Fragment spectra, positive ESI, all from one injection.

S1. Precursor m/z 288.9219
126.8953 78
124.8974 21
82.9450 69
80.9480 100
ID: Likely inorganic or metal-containing ion. Retention time: 0.6 min.

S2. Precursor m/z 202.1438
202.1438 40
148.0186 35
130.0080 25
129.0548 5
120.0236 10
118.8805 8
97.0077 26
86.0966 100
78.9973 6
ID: Composition C10H20NO3+; not identified further. Likely class: Carboxylic acids and derivatives. A better scan would help confirm this. Retention time: 0.7 min.
Fragment ions: 202.1438 = precursor; 129.0548 = C6H9O3+ (loss of C4H11N); 86.0966 = C5H12N+ (loss of C5H8O3)

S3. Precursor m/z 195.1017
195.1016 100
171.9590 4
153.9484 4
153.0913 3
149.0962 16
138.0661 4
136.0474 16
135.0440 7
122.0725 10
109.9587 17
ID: C11H15O3+; most likely C11H14O3 as [M+H]+. No structure assigned. Retention time: 0.7 min.

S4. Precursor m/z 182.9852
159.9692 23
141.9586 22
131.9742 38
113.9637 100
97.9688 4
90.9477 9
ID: Likely inorganic or metal-containing ion. Retention time: 0.8 min.

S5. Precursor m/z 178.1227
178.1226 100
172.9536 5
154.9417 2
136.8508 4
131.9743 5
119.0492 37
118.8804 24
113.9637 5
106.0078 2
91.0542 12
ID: Best ion formula, uncertain: C11H16NO+. Retention time: 0.8 min.
Fragment ions: 178.1226 = precursor; 119.0492 = C8H7O+ (loss of C3H9N); 91.0542 = C7H7+ (loss of C4H9NO)

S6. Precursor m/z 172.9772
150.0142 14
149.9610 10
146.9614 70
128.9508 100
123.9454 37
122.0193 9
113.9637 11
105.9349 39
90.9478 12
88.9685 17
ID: Likely inorganic or metal-containing ion. Retention time: 0.8 min.

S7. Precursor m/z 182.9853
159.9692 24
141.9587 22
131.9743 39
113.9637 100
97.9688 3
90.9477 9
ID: Likely inorganic or metal-containing ion. Retention time: 0.9 min.

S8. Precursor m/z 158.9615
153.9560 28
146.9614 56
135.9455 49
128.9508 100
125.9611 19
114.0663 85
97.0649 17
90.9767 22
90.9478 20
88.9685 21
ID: Likely inorganic or metal-containing ion. Retention time: 0.9 min.

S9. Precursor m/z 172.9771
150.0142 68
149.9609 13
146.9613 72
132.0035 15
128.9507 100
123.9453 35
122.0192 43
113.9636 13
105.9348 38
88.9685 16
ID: Likely inorganic or metal-containing ion. Retention time: 0.9 min.

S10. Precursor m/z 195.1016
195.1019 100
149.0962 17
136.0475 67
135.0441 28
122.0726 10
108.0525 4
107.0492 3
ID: C11H15O3+; most likely C11H14O3 as [M+H]+. No structure assigned. Retention time: 1.0 min.

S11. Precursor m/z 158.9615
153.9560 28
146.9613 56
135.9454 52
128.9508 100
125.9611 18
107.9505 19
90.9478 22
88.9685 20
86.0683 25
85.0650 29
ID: Likely inorganic or metal-containing ion. Retention time: 1.0 min.

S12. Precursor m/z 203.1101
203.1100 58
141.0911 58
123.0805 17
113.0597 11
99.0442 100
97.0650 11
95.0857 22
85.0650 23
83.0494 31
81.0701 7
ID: Best ion formula, uncertain: C10H19O2S+. Retention time: 1.1 min.
Fragment ions: 203.1100 = precursor; 141.0911 = C8H13O2+ (loss of C2H6S); 113.0597 = C6H9O2+ (loss of C4H10S); 99.0442 = C5H7O2+ (loss of C5H12S); 97.0650 = C6H9O+ (loss of C4H10OS); 95.0857 = C7H11+ (loss of C3H8O2S); 85.0650 = C5H9O+ (loss of C5H10OS); 83.0494 = C5H7O+ (loss of C5H12OS); 81.0701 = C6H9+ (loss of C4H10O2S)

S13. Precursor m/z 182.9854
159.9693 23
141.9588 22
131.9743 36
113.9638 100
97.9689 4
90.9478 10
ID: Likely inorganic or metal-containing ion. Retention time: 1.1 min.

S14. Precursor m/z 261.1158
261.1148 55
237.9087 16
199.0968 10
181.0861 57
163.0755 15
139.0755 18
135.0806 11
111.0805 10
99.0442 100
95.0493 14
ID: Formula candidates: C12H21O4S+ (score 0.82, explains 92%). If C12H21O4S+: fragment formulas: 199.0968 C10H15O4+, 181.0861 C10H13O3+, 163.0755 C10H11O2+, 139.0755 C8H11O2+, 111.0805 C7H11O+, 99.0442 C5H7O2+, 95.0493 C6H7O+. Retention time: 1.1 min.

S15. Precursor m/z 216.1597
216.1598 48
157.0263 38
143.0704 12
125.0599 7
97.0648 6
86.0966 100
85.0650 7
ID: C11H22NO3+; most likely C11H21NO3 as [M+H]+. No structure assigned. Likely class: Carboxylic acids and derivatives. Retention time: 1.1 min.
Fragment ions: 216.1598 = precursor; 143.0704 = C7H11O3+ (loss of C4H11N); 97.0648 = C6H9O+ (loss of C5H13NO2); 86.0966 = C5H12N+ (loss of C6H10O3); 85.0650 = C5H9O+ (loss of C6H13NO2)

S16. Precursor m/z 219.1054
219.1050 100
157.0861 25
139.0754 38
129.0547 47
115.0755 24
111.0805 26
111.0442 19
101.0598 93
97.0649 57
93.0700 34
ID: Best ion formula, uncertain: C10H19O3S+. This spectrum alone may not be enough to confirm it. Retention time: 1.2 min.
Fragment ions: 219.1050 = precursor; 157.0861 = C8H13O3+ (loss of C2H6S); 139.0754 = C8H11O2+ (loss of C2H8OS); 129.0547 = C6H9O3+ (loss of C4H10S); 115.0755 = C6H11O2+ (loss of C4H8OS); 111.0805 = C7H11O+ (loss of C3H8O2S); 111.0442 = C6H7O2+ (loss of C4H12OS); 101.0598 = C5H9O2+ (loss of C5H10OS); 97.0649 = C6H9O+ (loss of C4H10O2S); 93.0700 = C7H9+ (loss of C3H10O3S)

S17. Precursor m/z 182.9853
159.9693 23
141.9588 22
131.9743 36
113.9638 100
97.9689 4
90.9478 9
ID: Likely inorganic or metal-containing ion. Retention time: 1.2 min.

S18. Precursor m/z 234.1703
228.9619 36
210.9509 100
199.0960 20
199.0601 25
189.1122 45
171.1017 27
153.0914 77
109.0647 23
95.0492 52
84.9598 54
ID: C11H24NO4+; most likely C11H20O4 as [M+NH4]+. No structure assigned. Retention time: 1.2 min.

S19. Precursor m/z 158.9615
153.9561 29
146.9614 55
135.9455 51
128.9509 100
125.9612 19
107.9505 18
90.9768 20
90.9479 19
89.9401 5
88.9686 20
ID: Likely inorganic or metal-containing ion. Retention time: 1.2 min.

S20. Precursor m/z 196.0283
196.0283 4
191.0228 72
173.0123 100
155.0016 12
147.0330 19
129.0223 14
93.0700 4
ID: Likely calcium adduct ion: CaC7H10NO3+. Retention time: 1.3 min.

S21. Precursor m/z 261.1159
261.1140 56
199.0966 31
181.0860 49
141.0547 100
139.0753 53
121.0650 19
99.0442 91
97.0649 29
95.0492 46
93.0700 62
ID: Formula candidates: C12H21O4S+ (score 0.82, explains 90%). If C12H21O4S+: fragment formulas: 199.0966 C10H15O4+, 181.0860 C10H13O3+, 141.0547 C7H9O3+, 139.0753 C8H11O2+, 121.0650 C8H9O+, 99.0442 C5H7O2+, 97.0649 C6H9O+, 95.0492 C6H7O+, 93.0700 C7H9+. Retention time: 1.3 min.

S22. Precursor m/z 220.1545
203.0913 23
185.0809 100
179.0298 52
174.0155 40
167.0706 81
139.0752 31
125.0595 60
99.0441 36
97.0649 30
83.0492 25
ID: Best ion formula, uncertain: C10H22NO4+. A better scan would help confirm this. Retention time: 1.3 min.

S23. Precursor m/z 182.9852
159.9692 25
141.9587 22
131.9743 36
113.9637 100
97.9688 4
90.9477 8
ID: Likely inorganic or metal-containing ion. Retention time: 1.3 min.

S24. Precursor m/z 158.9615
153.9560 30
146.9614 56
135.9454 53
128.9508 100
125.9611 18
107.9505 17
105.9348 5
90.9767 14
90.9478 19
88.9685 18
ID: Likely inorganic or metal-containing ion. Retention time: 1.4 min.

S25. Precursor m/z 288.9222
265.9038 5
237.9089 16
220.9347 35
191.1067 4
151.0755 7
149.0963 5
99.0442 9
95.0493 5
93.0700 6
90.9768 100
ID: Likely inorganic or metal-containing ion. Retention time: 1.4 min.

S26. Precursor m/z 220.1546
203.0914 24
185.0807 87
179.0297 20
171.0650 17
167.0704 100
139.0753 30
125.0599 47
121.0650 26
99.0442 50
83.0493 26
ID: Best ion formula, uncertain: C10H22NO4+. A better scan would help confirm this. Retention time: 1.4 min.

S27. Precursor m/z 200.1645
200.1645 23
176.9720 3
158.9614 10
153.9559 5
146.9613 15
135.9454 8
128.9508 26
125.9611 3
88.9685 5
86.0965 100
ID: Best ion formula, uncertain: C11H22NO2+. A better scan would help confirm this. Retention time: 1.4 min.
Fragment ions: 200.1645 = precursor; 86.0965 = C5H12N+ (loss of C6H10O2)

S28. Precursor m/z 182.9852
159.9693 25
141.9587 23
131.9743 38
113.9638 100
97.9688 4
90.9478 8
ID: Likely inorganic or metal-containing ion. Retention time: 1.4 min.

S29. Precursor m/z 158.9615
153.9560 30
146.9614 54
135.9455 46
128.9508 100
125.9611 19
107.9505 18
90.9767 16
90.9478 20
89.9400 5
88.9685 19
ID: Likely inorganic or metal-containing ion. Retention time: 1.4 min.

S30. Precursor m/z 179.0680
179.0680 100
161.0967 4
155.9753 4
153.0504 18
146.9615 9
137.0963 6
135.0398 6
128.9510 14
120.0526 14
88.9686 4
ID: Composition C8H12NaO3+; not identified further. This ion alone may not settle the call. Retention time: 1.5 min.

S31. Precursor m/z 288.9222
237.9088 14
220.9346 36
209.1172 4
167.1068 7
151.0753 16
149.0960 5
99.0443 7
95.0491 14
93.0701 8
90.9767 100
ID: Likely inorganic or metal-containing ion. A better scan would help confirm this. Retention time: 1.5 min.

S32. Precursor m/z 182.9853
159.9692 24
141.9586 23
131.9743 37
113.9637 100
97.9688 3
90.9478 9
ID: Likely inorganic or metal-containing ion. Retention time: 1.5 min.

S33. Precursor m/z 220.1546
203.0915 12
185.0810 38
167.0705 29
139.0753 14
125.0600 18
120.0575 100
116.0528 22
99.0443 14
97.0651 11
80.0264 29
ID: Best ion formula, uncertain: C10H22NO4+. A better scan would help confirm this. Retention time: 1.6 min.
Fragment ions: 139.0753 = C8H11O2+ (loss of C2H11NO2); 125.0600 = C7H9O2+ (loss of C3H13NO2); 120.0575 = C8H8O+•; 99.0443 = C5H7O2+ (loss of C5H15NO2); 97.0651 = C6H9O+ (loss of C4H13NO3); 80.0264 = C5H4O+•

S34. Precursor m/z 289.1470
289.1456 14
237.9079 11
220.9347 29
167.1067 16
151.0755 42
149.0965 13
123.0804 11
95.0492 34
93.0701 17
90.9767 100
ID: By mass alone: 167.1067 C10H15O2+, 95.0492 C6H7O+, 93.0701 C7H9+. Retention time: 1.6 min.

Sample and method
Instrument: Q Exactive
Sample metadata: run type: blank
Title: DOM - Patagonia Fjord
